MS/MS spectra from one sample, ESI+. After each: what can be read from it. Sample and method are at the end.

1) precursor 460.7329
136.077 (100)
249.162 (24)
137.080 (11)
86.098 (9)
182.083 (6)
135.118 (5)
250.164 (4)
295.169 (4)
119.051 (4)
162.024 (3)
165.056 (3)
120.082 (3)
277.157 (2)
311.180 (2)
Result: Small ions: 136.077 C8H10NO+, 135.118 C10H15+, 86.098 C5H12N+. Possible markers: 136.077 (tyrosine immonium). Observed at 192 s.

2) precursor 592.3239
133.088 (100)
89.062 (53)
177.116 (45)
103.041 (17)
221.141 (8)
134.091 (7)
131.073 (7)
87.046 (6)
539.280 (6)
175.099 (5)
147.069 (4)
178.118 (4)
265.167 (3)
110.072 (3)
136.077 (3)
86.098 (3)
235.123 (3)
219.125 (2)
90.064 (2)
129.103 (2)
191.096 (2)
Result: Best ion formula, uncertain: C24H50NO15+. Confidence 0.64. Observed at 214 s.
Peak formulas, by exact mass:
- 133.088 = C6H13O3+
- 221.141 = C10H21O5+

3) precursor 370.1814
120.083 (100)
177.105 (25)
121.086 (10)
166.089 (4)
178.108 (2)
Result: Likely Phe-Gly-Phe, NC(Cc1ccccc1)C(=O)NCC(=O)NC(Cc1ccccc1)C(=O)O or a close isomer (C20H23N3O4, [M+H]+). Confidence 0.75. Observed at 218 s.
Peak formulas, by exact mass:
- 120.083 = C8H10N+
Possible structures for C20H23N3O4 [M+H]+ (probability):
- Phe-Gly-Phe, NC(Cc1ccccc1)C(=O)NCC(=O)NC(Cc1ccccc1)C(=O)O 75%
- not listed 25%

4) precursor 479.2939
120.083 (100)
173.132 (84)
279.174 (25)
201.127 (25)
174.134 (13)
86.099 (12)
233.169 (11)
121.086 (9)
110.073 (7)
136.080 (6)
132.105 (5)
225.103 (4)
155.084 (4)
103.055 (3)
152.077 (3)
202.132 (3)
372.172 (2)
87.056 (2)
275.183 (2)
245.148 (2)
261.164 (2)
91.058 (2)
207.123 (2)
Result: Likely formula C24H38N4O6 ([M+H]+, ion C24H39N4O6+). Observed at 241 s.

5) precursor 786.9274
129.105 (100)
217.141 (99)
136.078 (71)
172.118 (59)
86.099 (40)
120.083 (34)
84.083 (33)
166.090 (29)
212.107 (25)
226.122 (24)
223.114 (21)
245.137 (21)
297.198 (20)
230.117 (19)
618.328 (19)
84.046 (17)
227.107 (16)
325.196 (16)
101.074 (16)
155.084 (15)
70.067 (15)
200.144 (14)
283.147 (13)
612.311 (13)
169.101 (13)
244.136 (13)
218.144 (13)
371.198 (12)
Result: Small ions: 84.046 C4H6NO+, 70.067 C4H8N+. Possible markers: 84.046 (glutamate or glutamine fragment), 70.067 (proline immonium). Observed at 263 s.

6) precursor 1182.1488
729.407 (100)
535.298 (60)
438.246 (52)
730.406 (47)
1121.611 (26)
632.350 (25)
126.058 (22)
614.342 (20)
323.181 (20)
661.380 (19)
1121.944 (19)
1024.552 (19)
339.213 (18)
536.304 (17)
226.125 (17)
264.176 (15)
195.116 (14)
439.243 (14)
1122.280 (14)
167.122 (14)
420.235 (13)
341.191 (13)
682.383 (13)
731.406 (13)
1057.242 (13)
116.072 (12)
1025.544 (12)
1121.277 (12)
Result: Small ions: 116.072 C5H10NO2+. Observed at 274 s.

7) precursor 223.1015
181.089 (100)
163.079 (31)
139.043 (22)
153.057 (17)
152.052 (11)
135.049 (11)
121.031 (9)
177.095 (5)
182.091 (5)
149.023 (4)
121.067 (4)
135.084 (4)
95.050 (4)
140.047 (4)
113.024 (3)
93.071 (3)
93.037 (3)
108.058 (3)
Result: Ranked ion formulas (unconfirmed): C9H19O4S+ (72% of fragment height). The first would be C9H18O4S as [M+H]+. If C9H19O4S+: fragments: 181.089 C7H17O3S+, 177.095 C8H17O2S+, 163.079 C7H15O2S+, 139.043 C4H11O3S+, 135.049 C5H11O2S+. Observed at 288 s.

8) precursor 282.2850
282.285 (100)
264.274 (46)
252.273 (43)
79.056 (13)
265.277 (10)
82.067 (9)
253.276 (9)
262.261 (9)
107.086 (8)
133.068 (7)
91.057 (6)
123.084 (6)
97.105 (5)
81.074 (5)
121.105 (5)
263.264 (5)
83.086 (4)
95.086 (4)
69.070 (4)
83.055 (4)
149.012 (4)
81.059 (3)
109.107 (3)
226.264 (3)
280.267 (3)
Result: Mass differences fit H2O to 264.274, CH2O to 252.273. Small ions: 69.070 C5H9+. Observed at 368 s.

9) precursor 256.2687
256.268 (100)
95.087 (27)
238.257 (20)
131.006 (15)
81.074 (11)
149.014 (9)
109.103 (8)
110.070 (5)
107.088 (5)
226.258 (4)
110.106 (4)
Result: Mass differences fit H2O to 238.257, CH2O to 226.258. Observed at 374 s.

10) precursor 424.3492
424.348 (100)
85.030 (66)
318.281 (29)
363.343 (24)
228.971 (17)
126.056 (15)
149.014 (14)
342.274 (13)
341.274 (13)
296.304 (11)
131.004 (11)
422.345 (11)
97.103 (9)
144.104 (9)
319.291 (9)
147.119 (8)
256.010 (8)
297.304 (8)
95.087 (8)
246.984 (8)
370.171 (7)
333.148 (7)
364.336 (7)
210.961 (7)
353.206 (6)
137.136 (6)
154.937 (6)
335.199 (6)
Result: Small ions: 147.119 C11H15+, 95.087 C7H11+, 85.030 C4H5O2+. Observed at 397 s.

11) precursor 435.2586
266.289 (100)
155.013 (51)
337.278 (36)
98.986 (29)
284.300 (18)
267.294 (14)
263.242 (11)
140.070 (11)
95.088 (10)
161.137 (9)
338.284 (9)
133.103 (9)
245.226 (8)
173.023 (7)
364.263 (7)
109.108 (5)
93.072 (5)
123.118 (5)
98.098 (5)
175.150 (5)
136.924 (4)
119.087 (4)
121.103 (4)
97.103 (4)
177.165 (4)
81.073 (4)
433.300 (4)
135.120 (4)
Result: Small ions: 133.103 C10H13+, 123.118 C9H15+, 93.072 C7H9+. Observed at 405 s.

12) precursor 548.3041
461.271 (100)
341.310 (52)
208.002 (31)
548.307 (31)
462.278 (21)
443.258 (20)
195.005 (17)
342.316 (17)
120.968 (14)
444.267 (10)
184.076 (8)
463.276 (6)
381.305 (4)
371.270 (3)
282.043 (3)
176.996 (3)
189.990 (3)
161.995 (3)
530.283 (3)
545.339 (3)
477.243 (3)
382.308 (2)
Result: A weak lead: LPS 18:0, C24H48NO9P, [M+Na]+. Confidence 0.60. Observed at 426 s.
Peak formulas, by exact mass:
- 120.968 = C2H2O4P+
- 341.310 = C21H41O3+

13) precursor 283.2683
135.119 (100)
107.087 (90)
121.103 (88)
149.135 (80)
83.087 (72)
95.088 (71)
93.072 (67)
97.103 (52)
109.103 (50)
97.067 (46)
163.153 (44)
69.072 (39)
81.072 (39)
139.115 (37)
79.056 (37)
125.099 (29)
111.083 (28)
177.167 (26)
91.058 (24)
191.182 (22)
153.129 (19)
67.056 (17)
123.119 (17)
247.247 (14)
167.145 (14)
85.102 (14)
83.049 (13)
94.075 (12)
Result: Mass differences fit 2 H2O to 247.247. Small ions: 81.072 C6H9+. Observed at 432 s.

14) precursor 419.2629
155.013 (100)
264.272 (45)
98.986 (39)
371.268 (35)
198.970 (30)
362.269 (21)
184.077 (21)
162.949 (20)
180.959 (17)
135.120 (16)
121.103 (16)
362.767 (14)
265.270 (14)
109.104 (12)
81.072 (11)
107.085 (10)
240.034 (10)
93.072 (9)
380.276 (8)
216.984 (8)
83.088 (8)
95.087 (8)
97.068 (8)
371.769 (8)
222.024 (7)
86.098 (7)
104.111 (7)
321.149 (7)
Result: Small ions: 95.087 C7H11+, 93.072 C7H9+. Observed at 432 s.

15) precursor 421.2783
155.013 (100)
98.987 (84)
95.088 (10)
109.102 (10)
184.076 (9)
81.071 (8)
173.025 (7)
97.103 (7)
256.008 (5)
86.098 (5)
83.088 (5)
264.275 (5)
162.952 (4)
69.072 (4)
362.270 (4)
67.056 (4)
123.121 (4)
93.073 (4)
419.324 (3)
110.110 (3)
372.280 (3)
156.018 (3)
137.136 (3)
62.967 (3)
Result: Small ions: 109.102 C8H13+, 81.071 C6H9+. Observed at 448 s.

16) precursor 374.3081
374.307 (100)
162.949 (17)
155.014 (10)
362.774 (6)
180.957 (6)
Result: Best ion formula, uncertain: C22H41NNaO2+. Another ion of the same compound would help confirm this. Observed at 466 s.

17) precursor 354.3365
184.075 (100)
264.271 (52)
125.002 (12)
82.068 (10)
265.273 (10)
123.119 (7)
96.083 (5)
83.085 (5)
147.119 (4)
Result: Ranked ion formulas (unconfirmed): C22H44NO2+ (59% of fragment height). Observed at 489 s.

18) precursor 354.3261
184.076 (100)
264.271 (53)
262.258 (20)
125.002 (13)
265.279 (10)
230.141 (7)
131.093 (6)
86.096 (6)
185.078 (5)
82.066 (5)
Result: Small ions: 86.096 C5H12N+, 82.066 C5H8N+. Observed at 500 s.

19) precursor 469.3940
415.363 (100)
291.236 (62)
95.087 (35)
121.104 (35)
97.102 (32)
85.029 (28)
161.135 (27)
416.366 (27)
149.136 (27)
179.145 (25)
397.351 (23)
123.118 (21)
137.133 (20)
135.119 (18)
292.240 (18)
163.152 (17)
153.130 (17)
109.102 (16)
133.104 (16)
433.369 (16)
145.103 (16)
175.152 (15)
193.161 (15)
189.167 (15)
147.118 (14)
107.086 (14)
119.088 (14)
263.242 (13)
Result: Mass differences fit 3 H2O to 415.363. Small ions: 147.118 C11H15+, 145.103 C11H13+, 137.133 C10H17+, 123.118 C9H15+, 109.102 C8H13+, 107.086 C8H11+, 97.102 C7H13+, 95.087 C7H11+, 85.029 C4H5O2+. Observed at 503 s.

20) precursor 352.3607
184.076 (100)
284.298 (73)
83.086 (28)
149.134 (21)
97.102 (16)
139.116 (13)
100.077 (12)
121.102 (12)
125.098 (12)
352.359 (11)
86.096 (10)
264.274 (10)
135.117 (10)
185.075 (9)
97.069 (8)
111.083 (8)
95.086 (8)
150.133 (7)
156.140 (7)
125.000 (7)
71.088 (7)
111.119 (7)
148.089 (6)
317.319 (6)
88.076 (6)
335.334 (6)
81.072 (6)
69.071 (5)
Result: Ranked ion formulas (unconfirmed): C23H46NO+ (70% of fragment height). The first would be C23H45NO as [M+H]+. If C23H46NO+: assigned ions: 335.334 C23H43O+, 284.298 C18H38NO+, 156.140 C9H18NO+, 149.134 C11H17+, 135.117 C10H15+, 125.098 C8H13O+, 121.102 C9H13+, 100.077 C5H10NO+, 97.102 C7H13+, 95.086 C7H11+, 88.076 C4H10NO+, 86.096 C5H12N+, 83.086 C6H11+, 69.071 C5H9+. Mass differences fit C5H8 to 284.298. Observed at 570 s.

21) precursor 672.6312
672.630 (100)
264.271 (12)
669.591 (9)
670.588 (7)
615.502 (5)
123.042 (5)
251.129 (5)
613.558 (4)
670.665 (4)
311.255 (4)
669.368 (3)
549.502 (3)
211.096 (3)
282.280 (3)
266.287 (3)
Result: Ion formula C42H83NNaO3+; adduct and structure open. Another ion of the same compound would help confirm this. Observed at 671 s.

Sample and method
Species: Homo sapiens
Mass spectrometer: maXis
Preparation in this study: Saliva extracted with standard methanol extraction; C18 reversed-phase UHPLC, Bruker maXis Impact, positive mode LC-MS/MS, 12 min gradient.
Material: saliva
Extract: methanol
Treatment: after tooth brushing
Time: time point 2
Data set: SEED - Saliva Metabolomics
